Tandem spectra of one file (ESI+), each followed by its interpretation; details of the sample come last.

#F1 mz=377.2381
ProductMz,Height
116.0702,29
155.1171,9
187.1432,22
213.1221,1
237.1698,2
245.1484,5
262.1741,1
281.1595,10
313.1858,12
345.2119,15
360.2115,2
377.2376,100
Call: [M+H]+ of C16H32N4O6; best candidate, uncertain: COC(=O)NCCCNCCCCN(CCCNC(=O)OC)C(=O)OC. (p = 0.70). Retention time: 220 s.
Peak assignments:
377.2376: precursor
360.2115: C16H30N3O6+ (NH3 lost)
345.2119: C15H29N4O5+ (CH4O lost)
313.1858: C14H25N4O4+ (C2H8O2 lost)
281.1595: C13H21N4O3+ (C3H12O3 lost)
245.1484: C11H21N2O4+
237.1698: C11H25O5+
187.1432: C9H19N2O2+
155.1171: C8H15N2O+
116.0702: C5H10NO2+
Ranked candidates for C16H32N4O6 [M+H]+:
COC(=O)NCCCNCCCCN(CCCNC(=O)OC)C(=O)OC: 0.70
other: 0.30

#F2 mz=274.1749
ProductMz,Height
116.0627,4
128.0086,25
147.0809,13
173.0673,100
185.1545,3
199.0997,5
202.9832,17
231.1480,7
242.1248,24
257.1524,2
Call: Best ion formula, uncertain: C12H24N3O4+. This scan alone may not settle the call. (p = 0.79). Retention time: 226 s.
Peak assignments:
242.1248: C11H18N2O4+•
147.0809: C10H11O+
128.0086: C3H2N3O3+

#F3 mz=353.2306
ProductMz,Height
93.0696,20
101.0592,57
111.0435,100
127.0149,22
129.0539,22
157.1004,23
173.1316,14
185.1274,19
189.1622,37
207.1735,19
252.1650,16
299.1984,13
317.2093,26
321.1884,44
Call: Best ion formula, uncertain: C20H33O5+. (p = 0.69). Retention time: 226 s.
Peak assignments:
317.2093: C20H29O3+ (2 H2O lost)
299.1984: C20H27O2+ (3 H2O lost)
207.1735: C14H23O+
189.1622: C14H21+
173.1316: C13H17+
157.1004: C12H13+
129.0539: C6H9O3+
111.0435: C6H7O2+
101.0592: C5H9O2+
93.0696: C7H9+

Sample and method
Organism: Mus musculus
Mass spectrometer: LTQ Orbitrap Velos Pro
Material: lung
Time: 7 days
Method: lipidomics LC-MS/MS positive mode, LTQ Orbitrap Velos Pro
Dataset: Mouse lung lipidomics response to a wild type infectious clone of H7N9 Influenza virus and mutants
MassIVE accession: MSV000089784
